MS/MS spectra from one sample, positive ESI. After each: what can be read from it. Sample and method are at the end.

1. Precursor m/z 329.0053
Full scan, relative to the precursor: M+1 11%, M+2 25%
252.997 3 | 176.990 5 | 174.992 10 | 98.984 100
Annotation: Tentatively Tris(1-chloro-2-propyl)phosphate, CC(CCl)OP(=O)(OC(C)CCl)OC(C)CCl or a related isomer (C9H18Cl3O4P, [M+H]+). What was isolated is the M+2 isotope of that ion. RT 5.4 min. Collision energy 35.

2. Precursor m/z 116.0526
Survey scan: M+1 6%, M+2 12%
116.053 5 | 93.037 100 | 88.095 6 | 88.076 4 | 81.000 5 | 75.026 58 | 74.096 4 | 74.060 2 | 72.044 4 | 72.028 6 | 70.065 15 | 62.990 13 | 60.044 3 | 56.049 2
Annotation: Probably not a sample metabolite as such: aluminium adduct ion, AlC3H9N2O+. RT 5.5 min. Collision energy 35.

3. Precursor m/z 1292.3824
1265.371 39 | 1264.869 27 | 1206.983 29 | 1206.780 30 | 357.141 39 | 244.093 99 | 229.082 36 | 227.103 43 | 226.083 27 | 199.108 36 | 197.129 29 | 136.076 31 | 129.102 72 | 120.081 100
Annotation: Neutral losses: HCN to 1265.371. Low-mass fragments fit 136.076 C8H10NO+, 129.102 C6H13N2O+, 120.081 C8H10N+. Often a marker: 136.076 (tyrosine immonium), 120.081 (phenylalanine immonium); isomers are possible. Formula: undetermined. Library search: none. The spectrum may be mixed. RT 6.1 min. Collision energy 35.

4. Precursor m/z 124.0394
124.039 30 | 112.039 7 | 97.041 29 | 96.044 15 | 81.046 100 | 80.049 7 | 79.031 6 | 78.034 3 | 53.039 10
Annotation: C6H6NO2+; most likely C6H5NO2 as [M+H]+. No structure assigned. The spectrum may be mixed. RT 5.7 min. Collision energy 35.

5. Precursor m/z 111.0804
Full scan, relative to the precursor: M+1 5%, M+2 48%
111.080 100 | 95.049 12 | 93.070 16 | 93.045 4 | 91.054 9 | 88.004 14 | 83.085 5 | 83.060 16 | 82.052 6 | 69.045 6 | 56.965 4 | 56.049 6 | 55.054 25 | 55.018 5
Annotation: Neutral losses: H2O to 93.070, CO to 83.085, C4H8 to 55.018. Low-mass fragments fit 95.049 C6H7O+, 93.070 C7H9+, 83.085 C6H11+, 83.060 C4H7N2+, 69.045 C3H5N2+, 56.049 C3H6N+, 55.054 C4H7+, 55.018 C3H3O+. Formula: undetermined. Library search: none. RT 5.7 min. Collision energy 35.

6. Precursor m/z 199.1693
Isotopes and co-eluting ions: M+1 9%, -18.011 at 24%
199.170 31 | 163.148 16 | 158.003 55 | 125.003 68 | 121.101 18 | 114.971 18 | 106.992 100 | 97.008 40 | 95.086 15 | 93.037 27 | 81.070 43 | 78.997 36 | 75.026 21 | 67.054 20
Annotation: C12H23O2+; most likely C12H22O2 as [M+H]+. No structure assigned. Much of the strong signal is not assigned to this ion. RT 5.8 min. Collision energy 35.

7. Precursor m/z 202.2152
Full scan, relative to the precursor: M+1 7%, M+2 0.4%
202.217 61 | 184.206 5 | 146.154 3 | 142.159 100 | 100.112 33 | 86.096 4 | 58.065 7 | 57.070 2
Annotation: Low-mass fragments fit 142.159 C9H20N+, 100.112 C6H14N+, 58.065 C3H8N+. Formula: undetermined. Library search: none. RT 6.1 min. Collision energy 35.

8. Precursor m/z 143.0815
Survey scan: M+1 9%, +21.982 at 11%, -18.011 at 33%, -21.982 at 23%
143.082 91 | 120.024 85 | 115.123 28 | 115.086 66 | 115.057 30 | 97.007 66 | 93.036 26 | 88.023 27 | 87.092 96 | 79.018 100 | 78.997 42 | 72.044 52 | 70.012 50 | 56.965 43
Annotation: The ion is C6H11N2O2+. RT 5.8 min. Collision energy 35.

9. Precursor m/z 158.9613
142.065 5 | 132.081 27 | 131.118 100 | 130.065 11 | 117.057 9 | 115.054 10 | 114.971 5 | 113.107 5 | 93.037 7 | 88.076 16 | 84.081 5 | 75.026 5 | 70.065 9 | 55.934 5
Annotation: Probably not a sample metabolite as such: iron adduct ion, FeC3H5NO3+. A better scan would help confirm this. The spectrum may be mixed. RT 5.7 min. Collision energy 35.

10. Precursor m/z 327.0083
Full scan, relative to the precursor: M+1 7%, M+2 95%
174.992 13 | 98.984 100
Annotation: Tentatively Tris(1-chloro-2-propyl)phosphate, CC(CCl)OP(=O)(OC(C)CCl)OC(C)CCl or a related isomer (C9H18Cl3O4P, [M+H]+). Likely class: Organic phosphoric acids and derivatives. RT 5.5 min. Collision energy 35.
Candidates for C9H18Cl3O4P [M+H]+, with the chance of each: Tris(1-chloro-2-propyl)phosphate, CC(CCl)OP(=O)(OC(C)CCl)OC(C)CCl (0.22); Tris(2-chloropropyl) phosphate, CC(Cl)COP(=O)(OCC(C)Cl)OCC(C)Cl (0.13); something else (0.65)

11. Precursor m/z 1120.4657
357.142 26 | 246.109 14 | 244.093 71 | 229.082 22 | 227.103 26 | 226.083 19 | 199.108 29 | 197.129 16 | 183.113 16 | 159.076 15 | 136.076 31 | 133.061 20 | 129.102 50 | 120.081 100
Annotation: Low-mass fragments fit 159.076 C6H11N2O3+, 136.076 C8H10NO+, 129.102 C6H13N2O+, 120.081 C8H10N+. Often a marker: 136.076 (tyrosine immonium), 120.081 (phenylalanine immonium); isomers are possible. Formula: undetermined. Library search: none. The spectrum may be mixed. RT 6.1 min. Collision energy 35.

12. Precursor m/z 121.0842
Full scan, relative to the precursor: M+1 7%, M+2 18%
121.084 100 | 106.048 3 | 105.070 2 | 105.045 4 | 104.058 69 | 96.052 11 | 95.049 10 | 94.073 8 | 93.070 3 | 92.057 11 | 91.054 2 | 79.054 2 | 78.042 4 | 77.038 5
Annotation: Neutral losses: NH3 to 104.058, HCN to 94.073. Formula: undetermined. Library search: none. RT 5.6 min. Collision energy 35.

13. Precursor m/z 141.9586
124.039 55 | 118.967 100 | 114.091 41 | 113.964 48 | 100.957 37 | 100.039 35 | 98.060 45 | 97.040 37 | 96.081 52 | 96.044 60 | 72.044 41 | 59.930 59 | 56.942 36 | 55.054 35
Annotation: Neutral losses: CO to 113.964. Formula: undetermined. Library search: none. RT 5.5 min. Collision energy 35.

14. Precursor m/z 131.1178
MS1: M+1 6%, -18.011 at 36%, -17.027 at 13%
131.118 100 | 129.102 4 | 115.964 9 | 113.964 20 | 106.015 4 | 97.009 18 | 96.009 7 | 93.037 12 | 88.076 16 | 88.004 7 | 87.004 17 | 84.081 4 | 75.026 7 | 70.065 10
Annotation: The ion is C6H15N2O+. May be an in-source fragment. RT 5.8 min. Collision energy 35.

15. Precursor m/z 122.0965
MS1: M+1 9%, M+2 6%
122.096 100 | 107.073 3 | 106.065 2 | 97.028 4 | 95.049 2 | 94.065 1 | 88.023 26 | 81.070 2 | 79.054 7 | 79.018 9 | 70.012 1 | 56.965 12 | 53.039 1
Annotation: C8H12N+; most likely C8H11N as [M+H]+. No structure assigned. RT 5.5 min. Collision energy 35.

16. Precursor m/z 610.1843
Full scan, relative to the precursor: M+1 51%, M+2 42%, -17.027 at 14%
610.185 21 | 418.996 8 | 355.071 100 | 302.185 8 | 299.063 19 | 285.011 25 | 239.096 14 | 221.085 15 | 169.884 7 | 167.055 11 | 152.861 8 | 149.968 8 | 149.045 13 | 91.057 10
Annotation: Reads as siloxane background ion. A better scan would help confirm this. RT 5.9 min. Collision energy 35.

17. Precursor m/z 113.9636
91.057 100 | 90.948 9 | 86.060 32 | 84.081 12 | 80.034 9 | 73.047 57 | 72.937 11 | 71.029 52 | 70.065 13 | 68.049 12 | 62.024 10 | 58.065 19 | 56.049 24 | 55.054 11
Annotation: Formula: undetermined. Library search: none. The spectrum may be mixed. RT 5.5 min. Collision energy 35.

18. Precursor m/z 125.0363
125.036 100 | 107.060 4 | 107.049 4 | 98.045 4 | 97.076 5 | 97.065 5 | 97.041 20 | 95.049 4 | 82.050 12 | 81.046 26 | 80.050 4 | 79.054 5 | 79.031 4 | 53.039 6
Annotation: The ion is C5H10KO+. Another ion of the same compound would help confirm this. The spectrum may be mixed. RT 5.5 min. Collision energy 35.

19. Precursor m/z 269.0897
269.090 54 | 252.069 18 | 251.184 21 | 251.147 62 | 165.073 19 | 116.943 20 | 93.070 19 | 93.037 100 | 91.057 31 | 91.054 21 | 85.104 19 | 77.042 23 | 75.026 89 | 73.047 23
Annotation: Tentative composition C13H14N2NaO3+. Another ion of the same compound would help confirm this. Much of the strong signal is not assigned to this ion. The spectrum may be mixed. RT 5.7 min. Collision energy 35.

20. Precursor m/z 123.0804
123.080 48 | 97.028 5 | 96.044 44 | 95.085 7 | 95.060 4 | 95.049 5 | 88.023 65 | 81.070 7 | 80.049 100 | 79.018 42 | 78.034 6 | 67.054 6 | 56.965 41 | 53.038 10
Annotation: C8H11O+; most likely C8H10O as [M+H]+. No structure assigned. The spectrum may be mixed. RT 5.6 min. Collision energy 35.

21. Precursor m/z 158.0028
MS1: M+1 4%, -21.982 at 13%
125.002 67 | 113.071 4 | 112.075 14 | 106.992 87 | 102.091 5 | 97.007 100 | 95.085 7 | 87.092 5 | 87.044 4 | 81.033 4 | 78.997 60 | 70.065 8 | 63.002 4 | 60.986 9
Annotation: Formula: undetermined. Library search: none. RT 5.6 min. Collision energy 35.

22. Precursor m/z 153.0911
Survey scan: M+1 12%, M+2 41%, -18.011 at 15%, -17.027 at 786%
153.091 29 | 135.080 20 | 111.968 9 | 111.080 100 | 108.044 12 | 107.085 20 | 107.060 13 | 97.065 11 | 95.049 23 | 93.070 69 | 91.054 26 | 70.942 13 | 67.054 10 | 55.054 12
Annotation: The ion is C9H13O2+. A better scan would help confirm this. RT 5.7 min. Collision energy 35.
Annotated peaks: m/z 153.091 C9H13O2+ (precursor); m/z 135.080 C9H11O+ loss of H2O; m/z 111.080 C7H11O+ loss of C2H2O; m/z 107.085 C8H11+ loss of CH2O2; m/z 97.065 C6H9O+ loss of C3H4O; m/z 95.049 C6H7O+ loss of C3H6O; m/z 93.070 C7H9+ loss of C2H4O2; m/z 91.054 C7H7+ loss of C2H6O2; m/z 67.054 C5H7+ loss of C4H6O2; m/z 55.054 C4H7+ loss of C5H6O2

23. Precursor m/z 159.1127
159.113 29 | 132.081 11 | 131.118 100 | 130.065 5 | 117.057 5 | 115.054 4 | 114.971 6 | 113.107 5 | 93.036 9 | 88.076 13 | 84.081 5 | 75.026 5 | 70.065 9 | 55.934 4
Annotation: Likely 4-(2-hydroxyethyl)piperazine-1-carbaldehyde, O=CN1CCN(CCO)CC1 (C7H14N2O2, [M+H]+). Likely class: Diazinanes. The spectrum may be mixed. RT 5.7 min. Collision energy 35.
Candidates for C7H14N2O2 [M+H]+, with the chance of each: 4-(2-hydroxyethyl)piperazine-1-carbaldehyde, O=CN1CCN(CCO)CC1 (0.71); 1-(2-hydroxyethyl)-3-methylpiperazin-2-one, CC1NCCN(CCO)C1=O (0.03); something else (0.26)
Annotated peaks: m/z 159.113 C7H15N2O2+ (precursor); m/z 131.118 C6H15N2O+ loss of CO; m/z 113.107 C6H13N2+ loss of CH2O2; m/z 88.076 C4H10NO+ loss of C3H5NO; m/z 84.081 C5H10N+ loss of C2H5NO2; m/z 70.065 C4H8N+ loss of C3H7NO2

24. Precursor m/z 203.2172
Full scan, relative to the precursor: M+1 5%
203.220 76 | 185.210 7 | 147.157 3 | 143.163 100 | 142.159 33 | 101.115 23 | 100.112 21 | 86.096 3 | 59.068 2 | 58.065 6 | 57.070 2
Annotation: Formula: undetermined. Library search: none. RT 6.1 min. Collision energy 35.

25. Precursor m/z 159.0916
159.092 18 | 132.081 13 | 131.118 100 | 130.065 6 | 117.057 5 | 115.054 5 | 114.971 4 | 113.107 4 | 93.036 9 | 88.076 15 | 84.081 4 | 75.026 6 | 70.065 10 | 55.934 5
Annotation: Tentative composition C10H11N2+. May be an in-source fragment. Much of the strong signal is not assigned to this ion. The spectrum may be mixed. RT 5.7 min. Collision energy 35.

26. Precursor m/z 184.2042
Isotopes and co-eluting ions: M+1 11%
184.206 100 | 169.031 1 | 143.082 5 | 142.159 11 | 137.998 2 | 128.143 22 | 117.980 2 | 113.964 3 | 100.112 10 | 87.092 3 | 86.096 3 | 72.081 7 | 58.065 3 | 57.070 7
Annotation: C12H26N+; most likely C12H25N as [M+H]+. No structure assigned. RT 6.1 min. Collision energy 35.
Annotated peaks: m/z 184.206 C12H26N+ (precursor); m/z 142.159 C9H20N+ loss of C3H6; m/z 128.143 C8H18N+ loss of C4H8; m/z 100.112 C6H14N+ loss of C6H12; m/z 86.096 C5H12N+ loss of C7H14; m/z 72.081 C4H10N+ loss of C8H16; m/z 58.065 C3H8N+ loss of C9H18; m/z 57.070 C4H9+ loss of C8H17N

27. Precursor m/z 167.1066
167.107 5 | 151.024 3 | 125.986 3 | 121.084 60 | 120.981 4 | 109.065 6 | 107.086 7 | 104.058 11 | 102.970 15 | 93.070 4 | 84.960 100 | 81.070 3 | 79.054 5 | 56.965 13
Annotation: C10H15O2+; most likely C10H14O2 as [M+H]+. No structure assigned. Much of the strong signal is not assigned to this ion. The spectrum may be mixed. RT 5.9 min. Collision energy 35.

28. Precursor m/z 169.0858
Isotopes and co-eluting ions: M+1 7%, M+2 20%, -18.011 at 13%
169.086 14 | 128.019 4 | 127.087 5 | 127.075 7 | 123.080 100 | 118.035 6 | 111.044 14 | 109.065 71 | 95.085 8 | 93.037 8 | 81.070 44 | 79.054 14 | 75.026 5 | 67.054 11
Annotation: C9H13O3+; most likely C9H12O3 as [M+H]+. No structure assigned. RT 6.2 min. Collision energy 35.
Candidates for C9H12O3 [M+H]+, with the chance of each: 3-methyl-2-(3-oxobutyl)-2H-furan-5-one, CC(=O)CCC1OC(=O)C=C1C (0.15); 3,5-dimethyl-5-(2-oxopropyl)furan-2-one, CC(=O)CC1(C)C=C(C)C(=O)O1 (0.14); CC(=O)CCC1=C(C)COC1=O (in silico) (0.05); something else (0.66)
Annotated peaks: m/z 169.086 C9H13O3+ (precursor); m/z 127.075 C7H11O2+ loss of C2H2O; m/z 123.080 C8H11O+ loss of CH2O2; m/z 111.044 C6H7O2+ loss of C3H6O; m/z 109.065 C7H9O+ loss of C2H4O2; m/z 95.085 C7H11+ loss of C2H2O3; m/z 81.070 C6H9+ loss of C3H4O3; m/z 79.054 C6H7+ loss of C3H6O3; m/z 67.054 C5H7+ loss of C4H6O3

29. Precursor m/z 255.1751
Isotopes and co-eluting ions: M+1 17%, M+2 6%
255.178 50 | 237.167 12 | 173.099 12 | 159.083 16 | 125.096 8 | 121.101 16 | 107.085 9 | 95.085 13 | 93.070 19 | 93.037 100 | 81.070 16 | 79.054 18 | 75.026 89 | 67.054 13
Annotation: Low-mass fragments fit 125.096 C8H13O+, 121.101 C9H13+, 107.085 C8H11+, 95.085 C7H11+, 93.070 C7H9+, 81.070 C6H9+, 79.054 C6H7+, 67.054 C5H7+. Formula: undetermined. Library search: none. RT 6.1 min. Collision energy 35.

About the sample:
Source: Homo sapiens
Acquired on: Thermo Orbitrap Fusion Lumos Tribrid
Sample: clinical group: leukemia; method: reversed-phase positive mode; material: pre-infusion CD19 CAR-T cells; outcome: Long term responders; sample source: CAR-T cells
Study: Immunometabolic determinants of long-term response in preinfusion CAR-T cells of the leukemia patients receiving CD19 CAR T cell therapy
